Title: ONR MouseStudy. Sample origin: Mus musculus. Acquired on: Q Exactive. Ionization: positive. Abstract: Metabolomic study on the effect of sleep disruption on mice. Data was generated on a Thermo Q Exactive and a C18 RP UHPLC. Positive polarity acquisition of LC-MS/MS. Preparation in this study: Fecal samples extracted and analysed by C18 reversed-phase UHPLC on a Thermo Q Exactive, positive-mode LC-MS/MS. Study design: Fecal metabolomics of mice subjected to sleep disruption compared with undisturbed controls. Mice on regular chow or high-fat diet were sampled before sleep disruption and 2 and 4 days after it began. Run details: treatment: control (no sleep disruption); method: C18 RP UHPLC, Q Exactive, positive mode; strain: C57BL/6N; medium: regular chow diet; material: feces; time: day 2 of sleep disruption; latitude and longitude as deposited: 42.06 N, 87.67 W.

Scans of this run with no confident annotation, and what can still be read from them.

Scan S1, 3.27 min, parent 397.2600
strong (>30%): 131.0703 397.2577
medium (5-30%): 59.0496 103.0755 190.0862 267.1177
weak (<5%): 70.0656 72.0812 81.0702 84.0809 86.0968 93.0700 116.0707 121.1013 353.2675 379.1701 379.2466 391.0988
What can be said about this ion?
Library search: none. No confident formula. By mass alone: 121.1013 C9H13+, 116.0707 C5H10NO2+, 93.0700 C7H9+, 86.0968 C5H12N+, 84.0809 C5H10N+, 81.0702 C6H9+, 72.0812 C4H10N+, 70.0656 C4H8N+, 59.0496 C3H7O+.

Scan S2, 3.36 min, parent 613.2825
strong (>30%): 126.0220 [C2H8NO3S+] 337.2524 462.2675 463.2704 480.2782
medium (5-30%): 86.0966 [C5H12N+] 208.0639 [C7H14NO4S+] 209.1327 213.1638 [C16H21+] 217.0825 227.1436 [C16H19O+] 245.0767 316.1139 319.2422 338.2558 481.2801 498.2880 499.2906
What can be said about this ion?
Tentatively 3-Sulfocholyltaurine, CC(CCC(=O)NCCS(=O)(=O)O)C1CCC2C3C(O)CC4CC(OS(=O)(=O)O)CCC4(C)C3CC(O)C12C or a related isomer (C26H45NO10S2, [M+NH4]+). Confidence 0.52.
Ranked candidates for C26H45NO10S2 [M+NH4]+: 3-Sulfocholyltaurine, CC(CCC(=O)NCCS(=O)(=O)O)C1CCC2C3C(O)CC4CC(OS(=O)(=O)O)CCC4(C)C3CC(O)C12C (28%); CC(CCC(=O)NCCS(=O)(=O)O)C1CCC2C3C(OS(=O)(=O)O)CC4CC(O)CCC4(C)C3CC(O)C12C (14%); CC(CCC(=O)NCCS(=O)(=O)O)C1CCC2C3C(O)CC4CC(O)CCC4(C)C3CC(OS(=O)(=O)O)C12C (in silico) (3%); none of these (55%)

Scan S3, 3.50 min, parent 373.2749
strong (>30%): 74.0240 355.2636 [C24H35O2+ (loss of H2O)]
medium (5-30%): 81.0701 [C6H9+] 93.0700 [C7H9+] 95.0856 [C7H11+] 105.0698 [C8H9+] 107.0856 [C8H11+] 119.0857 [C9H11+] 121.1014 [C9H13+] 133.1012 [C10H13+] 147.1170 [C11H15+] 159.1173 [C12H15+] 161.1329 [C12H17+] 273.1847 [C18H25O2+ (loss of C6H12O)] 308.2582 354.2552 [C24H34O2+•] 356.2672 373.2758 [C24H37O3+ precursor]
Annotation?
Likely formula C24H40O5 ([M+H-2H2O]+, ion C24H37O3+). Likely class: Steroids and steroid derivatives. Confidence 0.75.
Ranked candidates for C24H40O5 [M+H-2H2O]+: CC(CCC(=O)O)C1CCC2C3C(O)CC4CC(O)CCC4(C)C3C(O)CC12C (6%); cholic acid, CC(CCC(=O)O)C1CCC2C3C(O)CC4CC(O)CCC4(C)C3CC(O)C12C (4%); none of these (90%)

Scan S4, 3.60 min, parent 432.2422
strong (>30%): 146.0269 [C5H8NO2S+] 242.1210 [C12H20NO2S+ (loss of C9H18O4)] 293.2104 [C18H29O3+ (loss of C3H9NO3S)] 300.1262 [C14H22NO4S+ (loss of C7H16O2)] 414.2298 [C21H36NO5S+ (loss of H2O)] 432.2379 [C21H38NO6S+ precursor]
medium (5-30%): 71.0858 [C5H11+] 81.0699 [C6H9+] 95.0857 [C7H11+] 99.0803 [C6H11O+] 100.0214 [C4H6NS+] 109.1012 [C8H13+] 121.1011 [C9H13+] 133.1010 [C10H13+] 139.1115 [C9H15O+] 147.1167 [C11H15+] 151.1118 [C10H15O+] 177.0544 [C10H9O3+]
What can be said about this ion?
Tentative composition C21H38NO6S+. A better scan would help confirm this. Confidence 0.70.

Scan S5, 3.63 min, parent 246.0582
strong (>30%): 124.0869 202.0320 [C11H8NOS+ (loss of C2H4O)] 228.0478 [C13H10NOS+ (loss of H2O)] 246.0583 [C13H12NO2S+ precursor]
medium (5-30%): 203.0364 204.0477 [C11H10NOS+ (loss of C2H2O)] 212.0343 217.0515 229.0510
weak (<5%): 158.0596 [C10H8NO+ (loss of C3H4OS)] 169.0519 194.0597 [C13H8NO+ (loss of H4OS)] 195.0677
Annotation?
Likely formula C13H11NO2S ([M+H]+, ion C13H12NO2S+). Confidence 0.88.

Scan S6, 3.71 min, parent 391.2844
strong (>30%): 149.0234 [C8H5O3+] 355.2634 [C24H35O2+ (loss of 2 H2O)] 356.2666
medium (5-30%): 71.0858 [C5H11+] 81.0701 [C6H9+] 95.0856 [C7H11+] 105.0699 [C8H9+] 107.0856 [C8H11+] 133.1012 [C10H13+] 135.1167 [C10H15+] 145.1012 [C11H13+] 147.1169 [C11H15+] 159.1169 [C12H15+] 213.1638 [C16H21+ (loss of C8H18O4)] 309.2569 [C23H33+ (loss of CH6O4)] 319.2423 [C24H31+ (loss of H8O4)] 337.2523 [C24H33O+ (loss of 3 H2O)] 373.2744 [C24H37O3+ (loss of H2O)]
What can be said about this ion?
[M+H]+ of C24H38O4; probably 12-Ketolithocholic acid, CC(CCC(=O)O)C1CCC2C3CCC4CC(O)CCC4(C)C3CC(=O)C12C or a near isomer. Likely class: Steroids and steroid derivatives. Confidence 0.73.
Ranked candidates for C24H38O4 [M+H]+: 12-Ketolithocholic acid, CC(CCC(=O)O)C1CCC2C3CCC4CC(O)CCC4(C)C3CC(=O)C12C (28%); 3beta-Hydroxy-11-oxo-5beta-cholan-24-oic Acid, CC(CCC(=O)O)C1CCC2C3CCC4CC(O)CCC4(C)C3C(=O)CC12C (12%); 3alpha,7beta-Dihydroxy-5beta-chol-22-en-24-oic Acid, CC(C=CC(=O)O)C1CCC2C3C(O)CC4CC(O)CCC4(C)C3CCC12C (6%); 7beta-Hydroxy-12-oxo-5beta-cholan-24-oic Acid, CC(CCC(=O)O)C1CCC2C3C(O)CC4CCCCC4(C)C3CC(=O)C12C (5%); none of these (49%)

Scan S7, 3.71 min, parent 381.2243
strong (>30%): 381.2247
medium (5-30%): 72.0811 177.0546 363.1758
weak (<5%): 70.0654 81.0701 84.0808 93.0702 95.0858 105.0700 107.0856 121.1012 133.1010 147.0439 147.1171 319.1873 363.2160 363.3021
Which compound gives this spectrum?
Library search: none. No confident formula. Precursor loses H2O to 363.2160. By mass alone: 147.1171 C11H15+, 133.1010 C10H13+, 121.1012 C9H13+, 107.0856 C8H11+, 105.0700 C8H9+, 95.0858 C7H11+, 93.0702 C7H9+, 84.0808 C5H10N+, 81.0701 C6H9+, 72.0811 C4H10N+, 70.0654 C4H8N+.

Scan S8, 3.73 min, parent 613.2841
strong (>30%): 126.0221 [C2H8NO3S+] 337.2525 462.2673 [C22H40NO9+ (loss of C4H9NOS2)] 463.2710 480.2771
medium (5-30%): 86.0967 [C5H12N+] 120.0809 [C8H10N+] 159.1168 [C12H15+] 199.1485 [C15H19+] 208.0639 [C7H14NO4S+] 209.1327 213.1632 [C16H21+] 227.1440 [C16H19O+] 319.2416 338.2568 481.2787 498.2884 [C23H48NO6S2+ (loss of C3HNO4)] 516.2993 [C26H46NO7S+ (loss of H3NO3S)]
Identity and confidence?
Tentatively 3-Sulfocholyltaurine, CC(CCC(=O)NCCS(=O)(=O)O)C1CCC2C3C(O)CC4CC(OS(=O)(=O)O)CCC4(C)C3CC(O)C12C or a related isomer (C26H45NO10S2, [M+NH4]+). Likely class: Steroids and steroid derivatives. Confidence 0.52.
Ranked candidates for C26H45NO10S2 [M+NH4]+: 3-Sulfocholyltaurine, CC(CCC(=O)NCCS(=O)(=O)O)C1CCC2C3C(O)CC4CC(OS(=O)(=O)O)CCC4(C)C3CC(O)C12C (28%); CC(CCC(=O)NCCS(=O)(=O)O)C1CCC2C3C(OS(=O)(=O)O)CC4CC(O)CCC4(C)C3CC(O)C12C (14%); CC(CCC(=O)NCCS(=O)(=O)O)C1CCC2C3C(O)CC4CC(O)CCC4(C)C3CC(OS(=O)(=O)O)C12C (in silico) (3%); none of these (55%)
